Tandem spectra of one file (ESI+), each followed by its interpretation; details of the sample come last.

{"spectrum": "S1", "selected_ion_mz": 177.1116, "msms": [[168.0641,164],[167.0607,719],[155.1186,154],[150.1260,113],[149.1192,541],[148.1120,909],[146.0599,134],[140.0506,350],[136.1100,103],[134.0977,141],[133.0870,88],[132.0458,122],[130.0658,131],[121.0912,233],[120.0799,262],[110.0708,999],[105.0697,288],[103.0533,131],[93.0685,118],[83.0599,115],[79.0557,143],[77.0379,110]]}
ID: Formula: undetermined. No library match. RT 8.8 min.

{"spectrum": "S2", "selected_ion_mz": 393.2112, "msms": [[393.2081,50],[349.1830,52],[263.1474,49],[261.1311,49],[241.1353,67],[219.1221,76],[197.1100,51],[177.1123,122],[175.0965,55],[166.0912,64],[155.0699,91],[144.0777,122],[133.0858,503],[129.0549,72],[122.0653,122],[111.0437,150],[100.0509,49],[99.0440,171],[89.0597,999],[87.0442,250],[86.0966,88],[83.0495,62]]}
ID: Low-mass fragments fit 89.0597 C4H9O2+, 87.0442 C4H7O2+, 86.0966 C5H12N+. Formula: undetermined. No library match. RT 8.8 min.

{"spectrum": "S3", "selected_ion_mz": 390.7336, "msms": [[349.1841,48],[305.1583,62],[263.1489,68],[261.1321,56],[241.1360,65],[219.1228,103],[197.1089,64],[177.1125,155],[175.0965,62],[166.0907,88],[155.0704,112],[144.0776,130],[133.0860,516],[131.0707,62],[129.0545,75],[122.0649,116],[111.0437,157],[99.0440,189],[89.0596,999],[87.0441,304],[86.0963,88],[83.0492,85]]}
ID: Low-mass fragments fit 89.0596 C4H9O2+, 87.0441 C4H7O2+, 86.0963 C5H12N+. Formula: undetermined. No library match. RT 8.8 min.

{"spectrum": "S4", "selected_ion_mz": 323.1391, "msms": [[305.1288,107,"C19H17N2O2+"],[277.1337,64,"C18H17N2O+"],[259.1235,67,"C18H15N2+"],[221.1157,93],[220.1120,652,"C16H14N+"],[182.1289,23],[178.0861,99,"C10H12NO2+"],[174.0782,26],[169.0759,73,"C11H9N2+"],[157.0759,24],[150.0914,32],[142.0654,25],[133.0841,90],[132.0807,999,"C9H10N+"],[131.0686,29],[130.0652,249,"C9H8N+"],[120.0806,54,"C8H10N+"],[117.0574,80],[115.0540,37],[105.0698,142,"C8H9+"],[103.0538,25],[91.0543,149,"C7H7+"]]}
ID: Ion C19H19N2O3+, likely [M+H]+ of C19H18N2O3; structure open. Confidence 0.89. RT 8.9 min.
Candidates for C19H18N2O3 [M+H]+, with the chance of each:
0.19 O=C(CNC(Cc1ccccc1)C(=O)O)c1c[nH]c2ccccc12 (in silico)
0.81 something else

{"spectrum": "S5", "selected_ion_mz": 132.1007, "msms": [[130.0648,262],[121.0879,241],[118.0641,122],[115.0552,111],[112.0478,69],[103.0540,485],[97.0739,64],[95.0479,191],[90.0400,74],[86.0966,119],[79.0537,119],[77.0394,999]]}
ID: Best ion formula, uncertain: C6H14NO2+. May be an in-source fragment. Some main peaks are unassigned, so the spectrum may be mixed. RT 8.9 min.

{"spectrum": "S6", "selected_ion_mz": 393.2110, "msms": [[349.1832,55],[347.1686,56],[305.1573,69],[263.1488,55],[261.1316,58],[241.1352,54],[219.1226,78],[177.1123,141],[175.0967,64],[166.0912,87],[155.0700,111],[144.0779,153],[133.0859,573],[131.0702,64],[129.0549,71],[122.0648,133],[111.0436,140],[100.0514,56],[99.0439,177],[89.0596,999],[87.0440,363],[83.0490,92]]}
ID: Tentative formulas, best first: C18H33O9+ 0.81. The first would be C18H32O9 as [M+H]+. Assuming C18H33O9+: peaks explained: 349.1832 C16H29O8+, 347.1686 C16H27O8+, 305.1573 C14H25O7+, 263.1488 C12H23O6+, 261.1316 C12H21O6+, 219.1226 C10H19O5+, 175.0967 C8H15O4+, 155.0700 C8H11O3+, 129.0549 C6H9O3+, 111.0436 C6H7O2+, 99.0439 C5H7O2+, 89.0596 C4H9O2+, 87.0440 C4H7O2+, 83.0490 C5H7O+. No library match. RT 8.9 min.

{"spectrum": "S7", "selected_ion_mz": 309.1783, "msms": [[309.1772,570,"C16H25N2O4+ (precursor)"],[245.1286,432,"C14H17N2O2+"],[243.0778,201],[238.2146,270],[217.1336,908,"C13H17N2O+"],[196.0943,999],[194.1537,549,"C12H20NO+"],[176.1072,213,"C11H14NO+"],[166.1206,226],[155.0820,184,"C7H11N2O2+"],[148.1108,404,"C10H14N+"],[146.0597,177,"C9H8NO+"],[144.0805,393],[136.0372,187],[130.0648,224,"C9H8N+"],[120.0805,929,"C8H10N+"],[116.0697,327,"C5H10NO2+"],[103.0550,180,"C8H7+"],[86.0963,536,"C5H12N+"],[84.0813,323,"C5H10N+"],[81.0446,205,"C4H5N2+"],[79.0561,171]]}
ID: Best ion formula, uncertain: C16H25N2O4+. Confidence 0.51. RT 8.9 min.

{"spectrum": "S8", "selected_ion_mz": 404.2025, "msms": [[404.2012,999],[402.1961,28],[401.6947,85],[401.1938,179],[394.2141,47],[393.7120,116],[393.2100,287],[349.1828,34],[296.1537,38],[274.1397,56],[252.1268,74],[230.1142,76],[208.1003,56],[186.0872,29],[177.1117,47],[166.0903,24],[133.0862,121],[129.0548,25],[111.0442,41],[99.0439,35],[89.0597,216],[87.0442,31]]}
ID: Low-mass fragments fit 89.0597 C4H9O2+, 87.0442 C4H7O2+. Formula: undetermined. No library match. RT 9.0 min.

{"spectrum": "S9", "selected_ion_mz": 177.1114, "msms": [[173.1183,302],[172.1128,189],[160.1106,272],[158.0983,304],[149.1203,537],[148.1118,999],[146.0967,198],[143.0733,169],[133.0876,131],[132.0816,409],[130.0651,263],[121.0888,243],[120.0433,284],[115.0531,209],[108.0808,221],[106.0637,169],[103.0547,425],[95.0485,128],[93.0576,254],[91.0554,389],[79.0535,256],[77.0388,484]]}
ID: Low-mass fragments fit 108.0808 C7H10N+. Formula: undetermined. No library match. RT 9.0 min.

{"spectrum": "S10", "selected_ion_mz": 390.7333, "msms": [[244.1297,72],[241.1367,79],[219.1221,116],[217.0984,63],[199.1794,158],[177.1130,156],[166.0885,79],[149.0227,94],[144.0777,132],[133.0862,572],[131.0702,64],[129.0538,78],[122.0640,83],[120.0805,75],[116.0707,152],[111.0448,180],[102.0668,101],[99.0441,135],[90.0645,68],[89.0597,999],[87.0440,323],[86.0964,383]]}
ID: Low-mass fragments fit 116.0707 C5H10NO2+, 89.0597 C4H9O2+, 87.0440 C4H7O2+, 86.0964 C5H12N+. Formula: undetermined. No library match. RT 9.0 min.

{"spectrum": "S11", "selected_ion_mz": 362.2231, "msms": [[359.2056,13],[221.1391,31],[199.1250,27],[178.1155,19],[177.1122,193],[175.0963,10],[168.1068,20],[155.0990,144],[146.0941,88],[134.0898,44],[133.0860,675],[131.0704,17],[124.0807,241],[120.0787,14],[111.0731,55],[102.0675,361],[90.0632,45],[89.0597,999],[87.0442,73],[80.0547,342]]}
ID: Low-mass fragments fit 89.0597 C4H9O2+, 87.0442 C4H7O2+. Formula: undetermined. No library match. RT 9.1 min.

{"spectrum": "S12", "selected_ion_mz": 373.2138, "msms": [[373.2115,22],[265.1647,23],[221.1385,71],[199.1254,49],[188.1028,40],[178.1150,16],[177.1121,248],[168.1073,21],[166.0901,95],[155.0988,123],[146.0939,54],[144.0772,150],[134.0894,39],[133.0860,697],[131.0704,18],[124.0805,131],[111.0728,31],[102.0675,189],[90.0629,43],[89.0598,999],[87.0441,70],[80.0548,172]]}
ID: Reads as magnesium adduct ion (MgC17H35NO4S+). Confidence 0.54. RT 9.1 min.

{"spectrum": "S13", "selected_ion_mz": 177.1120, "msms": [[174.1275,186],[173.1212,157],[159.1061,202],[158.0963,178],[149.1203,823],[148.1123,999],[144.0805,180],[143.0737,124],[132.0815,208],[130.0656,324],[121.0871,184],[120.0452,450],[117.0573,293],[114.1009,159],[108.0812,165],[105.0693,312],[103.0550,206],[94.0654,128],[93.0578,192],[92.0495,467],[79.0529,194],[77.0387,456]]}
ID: Low-mass fragments fit 130.0656 C9H8N+, 108.0812 C7H10N+, 94.0654 C6H8N+, 92.0495 C6H6N+. Formula: undetermined. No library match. RT 9.1 min.

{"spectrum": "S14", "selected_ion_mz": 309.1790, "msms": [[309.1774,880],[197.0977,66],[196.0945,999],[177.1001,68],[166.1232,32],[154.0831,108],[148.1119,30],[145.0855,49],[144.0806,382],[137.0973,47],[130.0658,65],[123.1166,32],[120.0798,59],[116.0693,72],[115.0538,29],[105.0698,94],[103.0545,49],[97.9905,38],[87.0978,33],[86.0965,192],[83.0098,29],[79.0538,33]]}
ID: Best ion formula, uncertain: C16H25N2O4+. The call may need more than this one scan. RT 9.2 min.

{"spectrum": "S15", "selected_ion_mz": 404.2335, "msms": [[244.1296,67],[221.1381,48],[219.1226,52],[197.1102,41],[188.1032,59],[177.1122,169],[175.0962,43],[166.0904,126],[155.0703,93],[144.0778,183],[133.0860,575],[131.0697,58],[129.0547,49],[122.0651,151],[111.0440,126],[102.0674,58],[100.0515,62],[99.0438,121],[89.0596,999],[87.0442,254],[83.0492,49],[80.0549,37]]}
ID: Low-mass fragments fit 89.0596 C4H9O2+, 87.0442 C4H7O2+. Formula: undetermined. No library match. RT 9.3 min.

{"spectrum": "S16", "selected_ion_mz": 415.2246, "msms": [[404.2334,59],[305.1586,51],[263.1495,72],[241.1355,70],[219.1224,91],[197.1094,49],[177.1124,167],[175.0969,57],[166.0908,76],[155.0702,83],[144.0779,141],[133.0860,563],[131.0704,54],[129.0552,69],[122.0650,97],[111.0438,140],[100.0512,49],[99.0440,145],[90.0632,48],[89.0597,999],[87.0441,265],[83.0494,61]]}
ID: Low-mass fragments fit 89.0597 C4H9O2+, 87.0441 C4H7O2+. Tentative formulas, best first: C21H36O6P+ 0.32. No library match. RT 9.3 min.

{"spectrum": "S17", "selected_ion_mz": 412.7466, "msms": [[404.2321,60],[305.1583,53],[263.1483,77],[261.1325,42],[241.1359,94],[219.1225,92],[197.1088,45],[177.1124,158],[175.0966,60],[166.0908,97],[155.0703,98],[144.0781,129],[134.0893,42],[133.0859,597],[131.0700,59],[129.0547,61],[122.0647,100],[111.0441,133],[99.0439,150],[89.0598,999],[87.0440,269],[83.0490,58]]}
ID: Low-mass fragments fit 89.0598 C4H9O2+, 87.0440 C4H7O2+. Formula: undetermined. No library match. RT 9.3 min.

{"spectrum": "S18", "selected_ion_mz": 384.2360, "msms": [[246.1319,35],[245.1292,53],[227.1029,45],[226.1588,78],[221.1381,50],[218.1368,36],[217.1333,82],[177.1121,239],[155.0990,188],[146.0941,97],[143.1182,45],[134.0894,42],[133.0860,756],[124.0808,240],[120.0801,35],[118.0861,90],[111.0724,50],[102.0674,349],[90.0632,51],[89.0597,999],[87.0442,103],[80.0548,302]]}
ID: Low-mass fragments fit 118.0861 C5H12NO2+, 89.0597 C4H9O2+, 87.0442 C4H7O2+. Formula: undetermined. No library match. RT 9.4 min.

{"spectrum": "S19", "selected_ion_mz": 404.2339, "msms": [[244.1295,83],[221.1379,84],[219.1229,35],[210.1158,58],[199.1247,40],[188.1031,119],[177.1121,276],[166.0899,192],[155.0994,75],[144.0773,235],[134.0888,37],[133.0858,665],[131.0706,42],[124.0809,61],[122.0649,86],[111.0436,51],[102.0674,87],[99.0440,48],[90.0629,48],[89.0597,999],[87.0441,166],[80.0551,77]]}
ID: Low-mass fragments fit 89.0597 C4H9O2+, 87.0441 C4H7O2+. Formula: undetermined. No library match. RT 9.4 min.

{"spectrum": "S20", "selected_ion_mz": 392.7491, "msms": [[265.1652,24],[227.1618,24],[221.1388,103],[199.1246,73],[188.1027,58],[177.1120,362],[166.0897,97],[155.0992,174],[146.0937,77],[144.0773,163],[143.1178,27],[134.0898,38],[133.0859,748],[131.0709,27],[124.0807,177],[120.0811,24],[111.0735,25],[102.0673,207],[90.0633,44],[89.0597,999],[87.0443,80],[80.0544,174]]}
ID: Low-mass fragments fit 89.0597 C4H9O2+, 87.0443 C4H7O2+. Formula: undetermined. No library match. RT 9.4 min.

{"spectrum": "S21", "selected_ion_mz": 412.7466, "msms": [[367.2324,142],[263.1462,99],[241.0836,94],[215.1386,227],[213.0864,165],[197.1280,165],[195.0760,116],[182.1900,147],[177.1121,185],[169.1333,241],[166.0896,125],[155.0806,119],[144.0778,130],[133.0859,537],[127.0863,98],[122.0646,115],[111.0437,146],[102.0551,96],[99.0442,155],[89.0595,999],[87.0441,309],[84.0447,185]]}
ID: Low-mass fragments fit 102.0551 C4H8NO2+, 89.0595 C4H9O2+, 87.0441 C4H7O2+, 84.0447 C4H6NO+. Formula: undetermined. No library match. RT 9.4 min.

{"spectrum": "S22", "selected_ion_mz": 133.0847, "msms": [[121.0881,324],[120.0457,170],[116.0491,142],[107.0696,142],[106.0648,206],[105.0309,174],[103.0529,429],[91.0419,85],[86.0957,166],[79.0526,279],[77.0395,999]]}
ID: Mass differences fit 3 H2O to 79.0526. Low-mass fragments fit 107.0696 C4H11O3+. Formula: undetermined. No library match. RT 9.4 min.

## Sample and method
Source: Xenorhabdus eapokensis
Mass spectrometer: impact
Material: bacterial culture extract
Method: UPLC-ESI-qTOF Impact II, positive mode
Extract: n-butanol extract of XAD-16 resin
Project: Xenorhabdus eapokensis
Tags: Xenorhabdus, extract screen
